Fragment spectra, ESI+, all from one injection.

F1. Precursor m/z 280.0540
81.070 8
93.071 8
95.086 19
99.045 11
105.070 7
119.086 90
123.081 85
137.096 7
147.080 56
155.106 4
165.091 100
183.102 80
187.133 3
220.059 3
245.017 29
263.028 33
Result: Neutral losses: NH3 to 263.028, H2O + NH3 to 245.017. Peaks explained: 147.080 C10H11O+, 123.081 C8H11O+, 119.086 C9H11+. Ion C10H19BrNO3+, likely [M+NH4]+ of C10H15BrO3; structure open. Estimated probability 0.91. Retention 367 s.

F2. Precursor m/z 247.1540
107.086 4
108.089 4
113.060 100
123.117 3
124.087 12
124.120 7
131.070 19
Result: Assigned ions: 131.070 C6H11O3+, 113.060 C6H9O2+, 107.086 C8H11+. Ion C12H23O5+, likely [M+H]+ of C12H22O5; structure open. Estimated probability 0.81. Retention 347 s.

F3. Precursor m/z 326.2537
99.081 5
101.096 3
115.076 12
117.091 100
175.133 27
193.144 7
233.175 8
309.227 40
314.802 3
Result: Peaks explained: 233.175 C12H25O4+, 175.133 C9H19O3+, 117.091 C6H13O2+, 115.076 C6H11O2+. [M+NH4]+ of C15H32O6; a weak lead is PPG (5), CC(O)COC(C)COC(C)COC(C)COC(C)CO or something close to it. Class: Organooxygen compounds. Estimated probability 0.56. Retention 326 s.
Possible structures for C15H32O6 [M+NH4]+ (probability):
  0.33 PPG (5), CC(O)COC(C)COC(C)COC(C)COC(C)CO
  0.22 OCCCOCCCOCCCOCCCOCCCO
  0.06 CC(O)COCC(C)OCC(C)OCC(C)OCC(C)O (in silico)
  0.04 CC(O)COC(C)COCC(C)OCC(C)OCC(C)O
  0.03 CC(O)COCC(C)OC(C)COCC(C)OC(C)CO
  0.32 other

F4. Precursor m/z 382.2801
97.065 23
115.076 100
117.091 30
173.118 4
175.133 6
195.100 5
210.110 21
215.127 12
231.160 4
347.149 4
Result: Fragments: 117.091 C6H13O2+, 115.076 C6H11O2+, 97.065 C6H9O+. Ion C18H40NO7+, likely [M+NH4]+ of C18H36O7; structure open. Estimated probability 0.80. Retention 377 s.

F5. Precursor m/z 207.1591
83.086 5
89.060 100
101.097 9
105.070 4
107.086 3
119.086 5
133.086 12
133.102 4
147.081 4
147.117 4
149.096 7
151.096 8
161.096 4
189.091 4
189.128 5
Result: Fragment formulas: 151.096 C6H15O4+, 133.086 C6H13O3+, 119.086 C9H11+, 101.097 C6H13O+, 89.060 C4H9O2+, 83.086 C6H11+. Tentatively Triethylene glycol monobutyl ether, CCCCOCCOCCOCCO (C10H22O4, [M+H]+). Class: Organooxygen compounds. Estimated probability 0.63. Retention 306 s.
Possible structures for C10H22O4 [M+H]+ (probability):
  0.63 Triethylene glycol monobutyl ether, CCCCOCCOCCOCCO
  0.37 other

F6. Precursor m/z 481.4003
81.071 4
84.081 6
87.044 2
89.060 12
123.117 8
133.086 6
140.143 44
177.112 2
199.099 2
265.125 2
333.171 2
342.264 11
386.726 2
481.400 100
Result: Main product ions: 140.143 C9H18N+, 123.117 C9H15+, 87.044 C4H7O2+, 84.081 C5H10N+, 81.071 C6H9+. Likely Bis(2,2,6,6-tetramethyl-4-piperidyl)sebacate, CC1(C)CC(OC(=O)CCCCCCCCC(=O)OC2CC(C)(C)NC(C)(C)C2)CC(C)(C)N1 (C28H52N2O4, [M+H]+). Class: Fatty Acyls. Estimated probability 0.79. Retention 366 s.
Possible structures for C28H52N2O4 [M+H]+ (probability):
  0.79 Bis(2,2,6,6-tetramethyl-4-piperidyl)sebacate, CC1(C)CC(OC(=O)CCCCCCCCC(=O)OC2CC(C)(C)NC(C)(C)C2)CC(C)(C)N1
  0.21 other

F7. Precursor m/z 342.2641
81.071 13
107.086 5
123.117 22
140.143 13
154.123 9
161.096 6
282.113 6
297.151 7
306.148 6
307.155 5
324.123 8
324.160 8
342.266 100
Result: Fragments: 161.096 C11H13O+, 154.123 C9H16NO+, 140.143 C9H18N+, 123.117 C9H15+, 107.086 C8H11+, 81.071 C6H9+. Best ion formula, uncertain: C19H36NO4+. Estimated probability 0.81. Retention 363 s.

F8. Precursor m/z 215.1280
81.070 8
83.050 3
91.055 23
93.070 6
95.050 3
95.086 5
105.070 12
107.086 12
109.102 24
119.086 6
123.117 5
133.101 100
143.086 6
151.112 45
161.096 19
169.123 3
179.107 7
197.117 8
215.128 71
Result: Neutral losses: 3 H2O to 161.096, CH2O2 + H2O to 151.112. Peaks explained: 151.112 C10H15O+, 133.101 C10H13+, 109.102 C8H13+. Tentatively the lipid FA 11:2;O2 (C11H18O4, [M+H]+). Estimated probability 0.61. Retention 351 s.

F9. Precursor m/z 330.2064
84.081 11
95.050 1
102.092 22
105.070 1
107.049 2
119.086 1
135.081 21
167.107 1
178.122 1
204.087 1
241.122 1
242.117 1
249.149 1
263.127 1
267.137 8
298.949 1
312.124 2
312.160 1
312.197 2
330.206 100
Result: Fragment formulas: 135.081 C9H11O+, 107.049 C7H7O+, 102.092 C5H12NO+, 84.081 C5H10N+. [M+H]+ of C20H27NO3; a weak lead is CN(C)CC(O)COc1ccc(C(C)(C)c2ccc(O)cc2)cc1 or something close to it. Class: Benzene and substituted derivatives. Estimated probability 0.51. Retention 371 s.
Possible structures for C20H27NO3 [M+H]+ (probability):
  0.35 CN(C)CC(O)COc1ccc(C(C)(C)c2ccc(O)cc2)cc1
  0.07 CCNCC(O)COc1ccc(C(C)(C)c2ccc(O)cc2)cc1 (in silico)
  0.58 other

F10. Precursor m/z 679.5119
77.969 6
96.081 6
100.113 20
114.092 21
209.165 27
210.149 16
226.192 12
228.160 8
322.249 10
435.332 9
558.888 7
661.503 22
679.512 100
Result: Neutral losses: H2O to 661.503. Main product ions: 661.503 C36H65N6O5+, 210.149 C12H20NO2+, 114.092 C6H12NO+, 100.113 C6H14N+. Best ion formula, uncertain: C36H67N6O6+. Estimated probability 0.64. Retention 322 s.

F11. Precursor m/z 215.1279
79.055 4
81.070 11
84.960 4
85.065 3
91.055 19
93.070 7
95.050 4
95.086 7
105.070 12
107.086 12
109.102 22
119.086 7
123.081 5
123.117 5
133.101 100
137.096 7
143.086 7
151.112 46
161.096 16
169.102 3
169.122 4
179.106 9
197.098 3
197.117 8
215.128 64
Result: Neutral losses: 3 H2O to 161.096, CH2O2 + H2O to 151.112. Peaks explained: 161.096 C11H13O+, 151.112 C10H15O+, 133.101 C10H13+, 109.102 C8H13+, 107.086 C8H11+, 91.055 C7H7+. Tentatively the lipid FA 11:2;O2 (C11H18O4, [M+H]+). Estimated probability 0.61. Retention 357 s.

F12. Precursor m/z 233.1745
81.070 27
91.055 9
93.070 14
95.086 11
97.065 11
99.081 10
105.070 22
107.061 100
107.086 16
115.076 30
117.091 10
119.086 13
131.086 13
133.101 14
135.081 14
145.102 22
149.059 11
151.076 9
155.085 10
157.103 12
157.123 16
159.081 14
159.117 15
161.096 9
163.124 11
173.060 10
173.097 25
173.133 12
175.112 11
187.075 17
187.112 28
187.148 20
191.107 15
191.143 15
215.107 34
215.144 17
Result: By mass alone: 157.123 C9H17O2+, 117.091 C6H13O2+, 115.076 C6H11O2+, 107.061 C6H7N2+, 99.081 C6H11O+. Retention 366 s.

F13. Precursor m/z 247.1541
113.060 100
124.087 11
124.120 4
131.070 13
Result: Peaks explained: 131.070 C6H11O3+, 113.060 C6H9O2+. Ion C12H23O5+, likely [M+H]+ of C12H22O5; structure open. Estimated probability 0.81. Retention 352 s.

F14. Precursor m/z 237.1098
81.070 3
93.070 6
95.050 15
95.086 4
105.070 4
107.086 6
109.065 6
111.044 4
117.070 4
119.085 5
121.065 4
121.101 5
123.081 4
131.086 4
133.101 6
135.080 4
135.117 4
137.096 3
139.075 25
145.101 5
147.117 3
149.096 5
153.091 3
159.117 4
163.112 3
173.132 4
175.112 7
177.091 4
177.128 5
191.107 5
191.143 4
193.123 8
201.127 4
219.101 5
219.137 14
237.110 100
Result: Tentatively the lipid FA 11:2;O2 (C11H18O4, [M+Na]+). This ion alone may not settle the call. Estimated probability 0.56. Retention 349 s.

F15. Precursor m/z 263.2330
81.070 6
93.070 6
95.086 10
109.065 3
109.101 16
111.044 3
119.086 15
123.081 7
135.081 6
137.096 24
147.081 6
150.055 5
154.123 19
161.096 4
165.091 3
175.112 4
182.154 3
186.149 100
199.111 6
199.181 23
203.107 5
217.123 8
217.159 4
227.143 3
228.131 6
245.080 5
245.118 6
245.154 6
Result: No annotation. Retention 346 s.

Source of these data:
Source given for the study: environmental samples
Mass spectrometer: Q Exactive
Preparation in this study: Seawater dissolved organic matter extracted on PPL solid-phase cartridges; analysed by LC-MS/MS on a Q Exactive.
Extract: PPL solid phase extraction
Material: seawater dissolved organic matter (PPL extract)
Setting: coastal survey (MBHUI)
Data set: Hawaii SMART and MBHUI coastal survey by LC-MS/MS
Tags: DOM, Hawaii, Non-targeted LC-MS/MS
